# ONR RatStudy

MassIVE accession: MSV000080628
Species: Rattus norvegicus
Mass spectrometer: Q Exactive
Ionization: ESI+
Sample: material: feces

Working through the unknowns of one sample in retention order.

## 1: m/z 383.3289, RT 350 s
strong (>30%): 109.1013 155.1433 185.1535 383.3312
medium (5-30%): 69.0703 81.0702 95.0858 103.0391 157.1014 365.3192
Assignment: Losses from the precursor: H2O to 365.3192. Composition C27H43O+; not identified further. Class: Steroids and steroid derivatives. A better scan would help confirm this. Estimated probability 0.95.
Chance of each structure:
  alfacalcidol, C=C1C(=CC=C2CCCC3(C)C2CCC3C(C)CCCC(C)C)CC(O)CC1O as [M+H-H2O]+ (10%)
  20,22-dihydroxycholesterol, CC(C)CCC(O)C(C)(O)C1CCC2C3CC=C4CC(O)CCC4(C)C3CCC21C as [M+H-2H2O]+ (7%)
  cholestan-6-oxo-3,5-diol (LMST01010126), CC(C)CCCC(C)C1CCC2C3CC(=O)C4(O)CC(O)CCC4(C)C3CCC12C as [M+H-2H2O]+ (4%)
  CC(C)CCCC(C)C1CCC2C3C(CCC12C)C1(C)CCC(O)CC1=CC3(O)O as [M+H-2H2O]+ (4%)
  25-Dehydrovitamin D3, C=C(C)CCCC(C)C1CCC2C(=CC=C3CC(O)CCC3=C)CCCC21C as [M+H]+ (3%)
  other (72%)

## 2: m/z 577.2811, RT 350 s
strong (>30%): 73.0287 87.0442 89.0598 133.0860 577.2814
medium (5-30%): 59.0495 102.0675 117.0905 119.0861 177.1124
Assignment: Fragments with one fitting formula: 119.0861 C9H11+, 89.0598 C4H9O2+, 87.0442 C4H7O2+, 73.0287 C3H5O2+, 59.0495 C3H7O+. Ranked ion formulas (unconfirmed): C34H41O8+ (88% of fragment height); C27H45O13+ (91% of fragment height).

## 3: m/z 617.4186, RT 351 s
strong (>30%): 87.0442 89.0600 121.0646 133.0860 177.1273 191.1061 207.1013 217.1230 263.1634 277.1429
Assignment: Fragments with one fitting formula: 89.0600 C4H9O2+, 87.0442 C4H7O2+.

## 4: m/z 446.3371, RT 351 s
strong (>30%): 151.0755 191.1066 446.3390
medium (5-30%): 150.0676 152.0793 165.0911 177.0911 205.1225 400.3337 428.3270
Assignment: Losses from the precursor: H2O to 428.3270, CH2O2 to 400.3337. Ranked ion formulas (unconfirmed): C26H44N3O3+ (89% of fragment height); C24H49NO4P+ (89% of fragment height). Top candidate: [M+H]+ of C26H43N3O3. Under C26H44N3O3+: fragment formulas: 191.1066 C12H15O2+, 151.0755 C9H11O2+.

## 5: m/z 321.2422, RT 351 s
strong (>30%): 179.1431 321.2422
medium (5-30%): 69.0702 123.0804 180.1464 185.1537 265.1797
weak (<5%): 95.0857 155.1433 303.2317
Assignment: Losses from the precursor: C4H8 to 265.1797. Fragment formulas: 265.1797 C16H25O3+, 179.1431 C12H19O+, 123.0804 C8H11O+. A weak lead: FA 20:4;O, C20H32O3, [M+H]+. Estimated probability 0.52.

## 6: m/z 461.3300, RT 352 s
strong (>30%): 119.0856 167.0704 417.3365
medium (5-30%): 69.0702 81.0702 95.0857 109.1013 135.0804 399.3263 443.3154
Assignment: Fragments with one fitting formula: 119.0856 C9H11+, 109.1013 C8H13+, 95.0857 C7H11+, 81.0702 C6H9+, 69.0702 C5H9+.

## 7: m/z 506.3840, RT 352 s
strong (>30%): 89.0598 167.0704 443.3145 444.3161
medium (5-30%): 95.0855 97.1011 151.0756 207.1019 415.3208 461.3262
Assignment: Losses from the precursor: C2H7N to 461.3262, C3H9NO2 to 415.3208. Assigned ions: 443.3145 C28H43O4+, 167.0704 C9H11O3+. Ion formula probably C30H52NO5+. Estimated probability 0.78.

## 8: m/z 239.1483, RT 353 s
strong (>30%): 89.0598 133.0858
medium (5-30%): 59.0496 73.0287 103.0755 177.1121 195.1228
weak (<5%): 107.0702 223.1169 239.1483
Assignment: Fragments: 195.1228 C8H19O5+, 133.0858 C6H13O3+, 89.0598 C4H9O2+. [M+H]+ of C10H22O6, probably pentaethylene glycol, OCCOCCOCCOCCOCCO. Class: Organooxygen compounds. Estimated probability 0.87.
Chance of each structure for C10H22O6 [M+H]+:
  pentaethylene glycol, OCCOCCOCCOCCOCCO (87%)
  other (13%)

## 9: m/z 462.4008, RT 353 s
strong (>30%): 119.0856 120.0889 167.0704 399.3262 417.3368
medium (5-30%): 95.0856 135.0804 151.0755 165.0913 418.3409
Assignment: Fragments with one fitting formula: 119.0856 C9H11+, 95.0856 C7H11+.

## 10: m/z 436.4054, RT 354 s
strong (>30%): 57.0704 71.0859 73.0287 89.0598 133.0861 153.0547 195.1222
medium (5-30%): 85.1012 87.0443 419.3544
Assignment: Fragments with one fitting formula: 89.0598 C4H9O2+, 87.0443 C4H7O2+, 85.1012 C6H13+, 73.0287 C3H5O2+, 71.0859 C5H11+, 57.0704 C4H9+.

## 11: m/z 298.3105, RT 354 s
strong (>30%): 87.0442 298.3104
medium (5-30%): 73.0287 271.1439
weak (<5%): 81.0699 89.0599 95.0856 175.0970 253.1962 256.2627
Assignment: Ion formula probably C19H40NO+. A better scan would help confirm this.

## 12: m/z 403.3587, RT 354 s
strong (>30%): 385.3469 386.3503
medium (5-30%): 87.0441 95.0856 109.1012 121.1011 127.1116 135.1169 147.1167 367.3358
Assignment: Losses from the precursor: H2O to 385.3469, 2 H2O to 367.3358. Fragments: 385.3469 C27H45O+, 367.3358 C27H43+. Ion formula probably C27H47O2+. Estimated probability 0.76.
Chance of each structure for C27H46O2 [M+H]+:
  7alpha-Hydroxycholesterol, CC(C)CCCC(C)C1CCC2C3C(O)C=C4CC(O)CCC4(C)C3CCC12C (27%)
  CC(C)CCCC(C)C1CCC2(O)C3CC=C4CC(O)CCC4(C)C3CCC12C (13%)
  5Alpha-Cholestan-3Beta-Ol-6-One, CC(C)CCCC(C)C1CCC2C3CC(=O)C4CC(O)CCC4(C)C3CCC12C (8%)
  CCCCCCCCC1CCC2C3CC(=O)C4CC(O)CCC4(C)C3CCC12C (5%)
  5a-hydroxy-6-ketocholestane, CC(C)CCCC(C)C1CCC2C3CC(=O)C4(O)CCCCC4(C)C3CCC12C (3%)
  other (44%)

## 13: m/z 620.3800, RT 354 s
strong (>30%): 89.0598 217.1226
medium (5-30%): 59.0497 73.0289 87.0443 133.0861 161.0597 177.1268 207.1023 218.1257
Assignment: Fragments with one fitting formula: 89.0598 C4H9O2+, 87.0443 C4H7O2+, 73.0289 C3H5O2+, 59.0497 C3H7O+.

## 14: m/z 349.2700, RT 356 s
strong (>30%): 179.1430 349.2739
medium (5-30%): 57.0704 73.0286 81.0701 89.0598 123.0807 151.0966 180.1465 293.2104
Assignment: Peaks explained: 179.1430 C12H19O+, 123.0807 C8H11O+. Ion formula probably C22H37O3+. Estimated probability 0.69.

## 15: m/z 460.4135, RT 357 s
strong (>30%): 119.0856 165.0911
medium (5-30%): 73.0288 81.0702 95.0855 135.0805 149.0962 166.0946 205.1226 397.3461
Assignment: Likely formula C30H50O2 ([M+NH4]+, ion C30H54NO2+). Class: Prenol lipids. Estimated probability 0.78.
